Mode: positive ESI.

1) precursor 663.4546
327.0745 (48, C18H16O4P+), 383.1416 (37, C22H24O4P+), 439.2043 (46, C26H32O4P+), 495.2457 (31), 495.2777 (66), 496.2677 (35), 551.3248 (37, C34H48O4P+), 553.3365 (24, C34H50O4P+), 607.3853 (49, C38H56O4P+), 663.4494 (100, C42H64O4P+ (precursor))
Call: The ion is C42H64O4P+. Likely class: Organic phosphoric acids and derivatives. Confidence 0.92. tR 9.2 min.

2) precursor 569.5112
271.2598 (6, C17H35O2+), 299.2567 (100, C18H35O3+), 300.2628 (14), 301.2619 (5), 311.3128 (5), 327.2294 (8), 327.2854 (69, C20H39O3+), 328.2944 (12), 551.4977 (61, C35H67O4+), 552.5126 (11)
Call: Tentative composition C35H69O5+. tR 9.3 min.

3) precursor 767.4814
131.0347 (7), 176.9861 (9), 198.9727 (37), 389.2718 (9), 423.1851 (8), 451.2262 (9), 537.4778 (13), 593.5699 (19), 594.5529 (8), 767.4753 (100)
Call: Tentative composition C40H73NaO10P+. tR 9.5 min.

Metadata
Species: Staphylococcus aureus
Mass spectrometer: maXis
Preparation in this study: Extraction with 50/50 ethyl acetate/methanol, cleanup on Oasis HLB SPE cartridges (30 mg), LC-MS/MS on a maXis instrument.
Clinical group: atopic dermatitis
Material: bacterial isolate extract
Extract: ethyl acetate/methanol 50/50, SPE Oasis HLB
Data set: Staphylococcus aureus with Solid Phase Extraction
Tags: metabolomics, LC-MS
